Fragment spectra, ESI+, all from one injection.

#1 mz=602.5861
236.2292 / 43, 254.2399 / 4, 264.2533 / 30, 572.5800 / 16, 584.5517 / 100 [C40H72O2+•]
Result: Ion C40H76NO2+, likely [M+H-H2O]+ of C40H77NO3; structure open. Likely class: Sphingolipids. This scan alone may not settle the call. Retention time: 1405 s.

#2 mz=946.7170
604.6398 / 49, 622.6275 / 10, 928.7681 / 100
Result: Ion formula C52H100NO13+; adduct and structure open. This scan alone may not settle the call. Some main peaks are unassigned, so the spectrum may be mixed. Retention time: 1380 s.

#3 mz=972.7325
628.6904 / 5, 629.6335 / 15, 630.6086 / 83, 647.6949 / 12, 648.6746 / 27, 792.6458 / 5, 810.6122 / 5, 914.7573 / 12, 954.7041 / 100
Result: Ion formula C54H102NO13+; adduct and structure open. Retention time: 1374 s.

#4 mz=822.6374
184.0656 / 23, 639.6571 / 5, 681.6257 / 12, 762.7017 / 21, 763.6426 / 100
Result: Tentative composition C48H89NO7P+. This scan alone may not settle the call. Retention time: 1367 s.

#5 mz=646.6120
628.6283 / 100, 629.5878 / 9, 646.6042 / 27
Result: Tentative composition C42H80NO3+. Some main peaks are unassigned, so the spectrum may be mixed. Retention time: 1414 s.

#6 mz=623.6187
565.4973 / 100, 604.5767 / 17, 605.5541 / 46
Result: Likely inorganic or metal-containing ion. This scan alone may not settle the call. Retention time: 1367 s.

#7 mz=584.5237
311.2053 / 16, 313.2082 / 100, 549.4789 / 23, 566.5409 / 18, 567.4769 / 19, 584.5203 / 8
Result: Tentative composition C35H70NO5+. Some main peaks are unassigned, so the spectrum may be mixed. Retention time: 1332 s.

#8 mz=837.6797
146.9820 / 22 [C2H5NaO4P+], 632.6352 / 6 [C42H82NO2+], 654.6160 / 100, 778.6078 / 63 [C44H86NNaO6P+ loss of C3H9N], 837.6743 / 11 [C47H95N2NaO6P+ (precursor)]
Result: Likely the lipid SM 42:1;O2 (C47H95N2O6P, [M+Na]+). Retention time: 1418 s.

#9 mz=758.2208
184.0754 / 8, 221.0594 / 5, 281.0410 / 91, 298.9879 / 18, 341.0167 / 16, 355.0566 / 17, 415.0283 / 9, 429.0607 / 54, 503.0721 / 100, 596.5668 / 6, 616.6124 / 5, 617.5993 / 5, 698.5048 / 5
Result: Likely siloxane background ion. This scan alone may not settle the call. Retention time: 1369 s.

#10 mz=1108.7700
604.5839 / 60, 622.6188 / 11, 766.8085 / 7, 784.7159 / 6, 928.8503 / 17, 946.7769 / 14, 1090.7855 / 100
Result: Tentative composition C58H110NO18+. This scan alone may not settle the call. Some main peaks are unassigned, so the spectrum may be mixed. Retention time: 1363 s.

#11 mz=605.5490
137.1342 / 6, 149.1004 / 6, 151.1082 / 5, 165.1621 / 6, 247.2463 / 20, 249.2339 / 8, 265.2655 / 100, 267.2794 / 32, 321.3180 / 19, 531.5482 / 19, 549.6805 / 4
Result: Tentative composition C39H73O4+. Retention time: 1334 s.

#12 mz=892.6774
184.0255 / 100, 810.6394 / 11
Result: Ion formula C52H95NO8P+; adduct and structure open. This scan alone may not settle the call. Retention time: 1366 s.

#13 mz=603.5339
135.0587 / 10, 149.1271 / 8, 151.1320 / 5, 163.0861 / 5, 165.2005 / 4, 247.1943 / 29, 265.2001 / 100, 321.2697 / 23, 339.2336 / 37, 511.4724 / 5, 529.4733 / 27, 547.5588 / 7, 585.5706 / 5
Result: Tentative composition C39H71O4+. Some main peaks are unassigned, so the spectrum may be mixed. Retention time: 1395 s.

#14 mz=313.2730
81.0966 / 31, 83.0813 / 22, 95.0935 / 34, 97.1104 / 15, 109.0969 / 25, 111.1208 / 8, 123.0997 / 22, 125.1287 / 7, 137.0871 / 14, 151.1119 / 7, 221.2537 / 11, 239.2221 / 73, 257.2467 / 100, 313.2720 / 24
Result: Ion C19H37O3+, likely [M+H]+ of C19H36O3; structure open. Some main peaks are unassigned, so the spectrum may be mixed. Retention time: 1388 s.

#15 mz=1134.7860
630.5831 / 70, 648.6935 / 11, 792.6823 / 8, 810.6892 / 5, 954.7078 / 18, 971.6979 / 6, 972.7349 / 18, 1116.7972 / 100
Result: Tentative composition C60H112NO18+. This scan alone may not settle the call. Retention time: 1359 s.

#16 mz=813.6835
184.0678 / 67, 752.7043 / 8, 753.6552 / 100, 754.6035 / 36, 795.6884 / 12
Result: Tentative composition C47H94N2O6P+. Retention time: 1416 s.

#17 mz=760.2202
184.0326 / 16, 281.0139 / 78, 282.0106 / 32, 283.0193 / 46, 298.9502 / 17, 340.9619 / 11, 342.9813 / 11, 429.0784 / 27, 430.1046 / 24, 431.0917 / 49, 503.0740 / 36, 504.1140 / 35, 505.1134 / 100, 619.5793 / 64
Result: Likely siloxane background ion. This scan alone may not settle the call. Retention time: 1361 s.

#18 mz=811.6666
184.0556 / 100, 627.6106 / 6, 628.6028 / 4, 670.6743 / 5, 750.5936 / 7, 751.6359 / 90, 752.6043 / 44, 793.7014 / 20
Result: Tentative composition C47H92N2O6P+. This scan alone may not settle the call. Retention time: 1352 s.

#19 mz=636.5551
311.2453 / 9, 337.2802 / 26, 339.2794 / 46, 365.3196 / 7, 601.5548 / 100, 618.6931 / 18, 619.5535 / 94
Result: Tentative composition C39H74NO5+. Some main peaks are unassigned, so the spectrum may be mixed. Retention time: 1347 s.

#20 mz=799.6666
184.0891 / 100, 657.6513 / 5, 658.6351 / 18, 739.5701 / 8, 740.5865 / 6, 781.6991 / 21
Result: Tentatively the lipid SM 41:2;O2 (C46H91N2O6P, [M+H]+). Retention time: 1351 s.

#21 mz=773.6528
184.0367 / 100 [C4H11NO5P+], 184.9966 / 14 [C2H6N2O6P+], 633.5598 / 20 [C37H78O5P+], 756.6224 / 12
Result: Tentatively the lipid SM 39:1;O2 (C44H89N2O6P, [M+H]+). This scan alone may not settle the call. Retention time: 1359 s.

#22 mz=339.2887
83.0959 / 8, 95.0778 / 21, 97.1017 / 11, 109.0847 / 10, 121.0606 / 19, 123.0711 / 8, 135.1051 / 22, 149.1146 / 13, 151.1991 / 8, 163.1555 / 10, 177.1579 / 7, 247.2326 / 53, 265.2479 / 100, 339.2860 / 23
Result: Ion formula C21H39O3+; adduct and structure open. This scan alone may not settle the call. Some main peaks are unassigned, so the spectrum may be mixed. Retention time: 1396 s.

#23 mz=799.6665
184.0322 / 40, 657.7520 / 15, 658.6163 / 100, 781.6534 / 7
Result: Tentatively the lipid SM 41:2;O2 (C46H91N2O6P, [M+H]+). This scan alone may not settle the call. Retention time: 1372 s.

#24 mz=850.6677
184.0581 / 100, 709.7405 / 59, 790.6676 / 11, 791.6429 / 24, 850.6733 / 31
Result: Tentative composition C50H93NO7P+. This scan alone may not settle the call. Retention time: 1378 s.

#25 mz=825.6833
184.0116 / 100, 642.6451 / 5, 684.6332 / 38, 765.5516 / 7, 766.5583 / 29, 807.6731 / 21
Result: Tentative composition C48H94N2O6P+. This scan alone may not settle the call. Retention time: 1364 s.

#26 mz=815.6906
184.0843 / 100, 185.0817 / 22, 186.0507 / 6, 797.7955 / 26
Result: Tentatively the lipid SM 42:2;O2 (C47H93N2O6P, [M+H]+). What was isolated is the M+2 isotope of that ion. Retention time: 1402 s.

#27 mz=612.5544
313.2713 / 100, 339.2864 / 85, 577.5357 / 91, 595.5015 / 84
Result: Tentative composition C37H74NO5+. Retention time: 1389 s.

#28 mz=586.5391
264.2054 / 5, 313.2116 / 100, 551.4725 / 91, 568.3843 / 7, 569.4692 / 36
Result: Tentative composition C35H72NO5+. This scan alone may not settle the call. Some main peaks are unassigned, so the spectrum may be mixed. Retention time: 1387 s.

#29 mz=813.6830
184.0159 / 100 [C7H7NO3P+], 628.5710 / 6, 672.6127 / 5, 753.5297 / 19, 754.6467 / 12 [C45H89NO5P+ loss of C2H5NO], 795.6682 / 20
Result: Ion C47H94N2O6P+, likely [M+H]+ of C47H93N2O6P; structure open. Likely class: Sphingolipids. This scan alone may not settle the call. Retention time: 1380 s.

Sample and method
Species: Homo sapiens
Acquired on: LTQ Orbitrap Velos
Study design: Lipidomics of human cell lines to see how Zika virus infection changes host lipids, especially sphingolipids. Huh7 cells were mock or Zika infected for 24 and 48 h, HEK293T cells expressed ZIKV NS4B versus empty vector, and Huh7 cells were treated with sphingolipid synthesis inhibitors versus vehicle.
Method: positive ion mode lipidomics, LC-MS/MS
Time: 48 h post infection
Treatment: Zika virus infection
Material: cultured cells (lipid extract)
Strain: Huh7 cell line
Title: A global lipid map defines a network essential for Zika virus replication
